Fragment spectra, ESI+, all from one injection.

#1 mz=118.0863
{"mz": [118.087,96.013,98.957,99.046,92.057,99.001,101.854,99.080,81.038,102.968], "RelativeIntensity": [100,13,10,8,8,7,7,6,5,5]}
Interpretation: Tentative composition C5H12NO2+. Eluted at 52 s.

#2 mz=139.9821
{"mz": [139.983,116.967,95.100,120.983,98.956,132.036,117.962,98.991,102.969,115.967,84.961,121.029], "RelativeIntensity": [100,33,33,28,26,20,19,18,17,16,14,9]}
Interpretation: Reads as inorganic or metal-containing ion. This scan alone may not settle the call. Eluted at 53 s.

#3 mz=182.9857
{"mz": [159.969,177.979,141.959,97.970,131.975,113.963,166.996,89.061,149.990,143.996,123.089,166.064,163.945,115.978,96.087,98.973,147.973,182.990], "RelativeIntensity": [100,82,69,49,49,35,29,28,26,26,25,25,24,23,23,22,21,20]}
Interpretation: Reads as inorganic or metal-containing ion. This scan alone may not settle the call. Eluted at 54 s.

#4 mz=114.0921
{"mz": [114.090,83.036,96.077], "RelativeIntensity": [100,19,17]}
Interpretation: The ion is C6H12NO+. Eluted at 54 s.

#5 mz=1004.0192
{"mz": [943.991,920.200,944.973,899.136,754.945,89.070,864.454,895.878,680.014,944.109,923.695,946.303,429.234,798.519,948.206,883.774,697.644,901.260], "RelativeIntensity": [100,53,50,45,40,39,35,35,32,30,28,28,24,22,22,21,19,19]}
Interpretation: Mass differences fit C2H4O2 to 943.991. By mass alone: 89.070 C3H9N2O+. Eluted at 65 s.

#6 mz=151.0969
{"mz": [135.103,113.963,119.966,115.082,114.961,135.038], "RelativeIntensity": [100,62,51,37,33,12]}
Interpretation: Tentative composition C6H15O4+. This scan alone may not settle the call. Much of the strong signal is not assigned to this ion. Eluted at 66 s.

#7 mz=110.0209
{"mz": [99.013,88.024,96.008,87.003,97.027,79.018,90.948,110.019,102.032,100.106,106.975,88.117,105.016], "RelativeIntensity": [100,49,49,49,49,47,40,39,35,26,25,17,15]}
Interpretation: Not annotated. Eluted at 72 s.

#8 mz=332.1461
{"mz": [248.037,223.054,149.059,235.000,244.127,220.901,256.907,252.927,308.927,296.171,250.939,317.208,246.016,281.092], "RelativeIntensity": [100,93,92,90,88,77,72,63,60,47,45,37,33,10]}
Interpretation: Tentative composition C18H22NO5+. This scan alone may not settle the call. Much of the strong signal is not assigned to this ion. Eluted at 74 s.

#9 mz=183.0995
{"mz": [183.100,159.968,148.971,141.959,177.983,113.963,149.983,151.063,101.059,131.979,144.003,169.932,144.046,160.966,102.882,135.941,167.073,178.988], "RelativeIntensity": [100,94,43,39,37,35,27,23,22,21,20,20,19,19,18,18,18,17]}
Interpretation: Reads as inorganic or metal-containing ion. This scan alone may not settle the call. Eluted at 83 s.

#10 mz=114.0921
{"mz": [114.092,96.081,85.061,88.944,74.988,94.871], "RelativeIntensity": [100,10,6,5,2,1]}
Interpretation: Likely formula C6H11NO ([M+H]+, ion C6H12NO+). Eluted at 87 s.

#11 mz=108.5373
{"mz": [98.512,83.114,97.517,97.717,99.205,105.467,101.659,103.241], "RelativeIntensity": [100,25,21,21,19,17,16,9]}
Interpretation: Reads as inorganic or metal-containing ion. This scan alone may not settle the call. Eluted at 91 s.

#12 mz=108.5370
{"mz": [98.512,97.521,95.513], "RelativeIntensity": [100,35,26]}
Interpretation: Reads as inorganic or metal-containing ion. This scan alone may not settle the call. Eluted at 92 s.

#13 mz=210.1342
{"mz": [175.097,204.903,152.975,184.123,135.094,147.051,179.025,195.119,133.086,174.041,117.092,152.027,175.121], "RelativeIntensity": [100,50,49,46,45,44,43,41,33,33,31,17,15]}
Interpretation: Tentative composition C8H20NO5+. This scan alone may not settle the call. Much of the strong signal is not assigned to this ion. Eluted at 93 s.

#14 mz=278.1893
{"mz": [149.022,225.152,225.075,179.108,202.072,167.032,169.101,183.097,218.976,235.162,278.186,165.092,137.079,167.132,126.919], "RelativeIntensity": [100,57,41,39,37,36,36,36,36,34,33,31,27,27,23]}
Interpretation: Tentative composition C20H24N+. This scan alone may not settle the call. Much of the strong signal is not assigned to this ion. Eluted at 96 s.

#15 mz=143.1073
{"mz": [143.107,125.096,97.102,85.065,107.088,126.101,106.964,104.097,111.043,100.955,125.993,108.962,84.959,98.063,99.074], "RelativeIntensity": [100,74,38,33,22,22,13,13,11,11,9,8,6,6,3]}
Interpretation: Likely formula C8H14O2 ([M+H]+, ion C8H15O2+). This scan alone may not settle the call. Eluted at 101 s.
Candidates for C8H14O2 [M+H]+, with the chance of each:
  25% CCCC1CCCC(=O)O1
  9% 4,6-dimethyloxepan-2-one, CC1COC(=O)CC(C)C1
  4% 4-butyl-2-methylidene-1,3-dioxolane, C=C1OCC(CCCC)O1
  62% none of these
Fragment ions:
  85.065 C5H9O+ loss of C3H6O
  97.102 C7H13+ loss of CH2O2
  125.096 C8H13O+ loss of H2O
  143.107 precursor

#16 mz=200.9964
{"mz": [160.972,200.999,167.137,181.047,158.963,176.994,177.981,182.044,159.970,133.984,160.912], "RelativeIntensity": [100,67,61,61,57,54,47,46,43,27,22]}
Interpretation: Tentative composition C6H5N2O4S+. This ion alone may not settle the call. Much of the strong signal is not assigned to this ion. Eluted at 103 s.

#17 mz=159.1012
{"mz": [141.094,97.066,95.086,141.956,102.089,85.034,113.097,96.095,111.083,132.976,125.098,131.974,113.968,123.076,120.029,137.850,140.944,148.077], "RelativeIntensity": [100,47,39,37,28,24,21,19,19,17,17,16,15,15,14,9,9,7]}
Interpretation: Tentative composition C8H15O3+. Eluted at 111 s.

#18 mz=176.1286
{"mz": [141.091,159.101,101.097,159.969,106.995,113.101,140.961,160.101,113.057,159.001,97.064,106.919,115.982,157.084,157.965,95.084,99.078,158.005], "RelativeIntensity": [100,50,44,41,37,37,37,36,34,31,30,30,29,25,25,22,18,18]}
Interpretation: The ion is C8H18NO3+. Much of the strong signal is not assigned to this ion. Eluted at 113 s.

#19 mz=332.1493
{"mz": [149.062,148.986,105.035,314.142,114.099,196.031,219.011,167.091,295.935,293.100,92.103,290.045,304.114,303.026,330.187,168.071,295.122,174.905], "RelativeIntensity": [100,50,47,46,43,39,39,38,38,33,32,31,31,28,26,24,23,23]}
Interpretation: Tentative composition C18H22NO5+. This scan alone may not settle the call. Much of the strong signal is not assigned to this ion. Eluted at 114 s.

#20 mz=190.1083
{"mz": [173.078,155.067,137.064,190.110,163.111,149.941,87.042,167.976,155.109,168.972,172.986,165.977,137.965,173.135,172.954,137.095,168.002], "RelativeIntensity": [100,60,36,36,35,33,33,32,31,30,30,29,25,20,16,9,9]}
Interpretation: Tentative composition C8H16NO4+. This scan alone may not settle the call. Much of the strong signal is not assigned to this ion. Eluted at 115 s.

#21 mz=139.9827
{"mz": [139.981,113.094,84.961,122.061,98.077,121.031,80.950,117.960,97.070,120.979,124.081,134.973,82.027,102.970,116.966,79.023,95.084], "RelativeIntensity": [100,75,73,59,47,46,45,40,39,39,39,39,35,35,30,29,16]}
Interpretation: Reads as inorganic or metal-containing ion. This scan alone may not settle the call. Eluted at 116 s.

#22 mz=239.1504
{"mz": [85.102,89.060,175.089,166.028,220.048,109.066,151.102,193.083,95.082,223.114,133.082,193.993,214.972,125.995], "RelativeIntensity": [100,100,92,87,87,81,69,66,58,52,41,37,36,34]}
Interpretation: The ion is C10H23O6+. This scan alone may not settle the call. Eluted at 117 s.

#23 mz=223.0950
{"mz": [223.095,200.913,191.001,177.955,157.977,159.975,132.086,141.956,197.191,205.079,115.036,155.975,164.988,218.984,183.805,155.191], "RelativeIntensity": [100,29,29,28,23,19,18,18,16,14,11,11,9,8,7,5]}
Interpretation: The ion is C10H16NaO4+. This ion alone may not settle the call. Much of the strong signal is not assigned to this ion. Eluted at 118 s.

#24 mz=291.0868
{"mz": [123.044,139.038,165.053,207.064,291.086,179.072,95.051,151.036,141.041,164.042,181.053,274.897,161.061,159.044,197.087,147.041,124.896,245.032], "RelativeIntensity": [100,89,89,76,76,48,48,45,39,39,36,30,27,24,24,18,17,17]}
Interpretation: The ion is C15H15O6+. This scan alone may not settle the call. Much of the strong signal is not assigned to this ion. Eluted at 119 s.

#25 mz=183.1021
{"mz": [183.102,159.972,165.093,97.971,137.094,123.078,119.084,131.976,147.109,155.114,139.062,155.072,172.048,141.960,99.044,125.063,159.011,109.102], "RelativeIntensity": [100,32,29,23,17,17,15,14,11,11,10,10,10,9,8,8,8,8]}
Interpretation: Tentative composition C10H15O3+. Eluted at 121 s.

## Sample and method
Instrument: maXis
Run details: run type: blank; method: C18 positive ESI, maXis Q-TOF
Dataset: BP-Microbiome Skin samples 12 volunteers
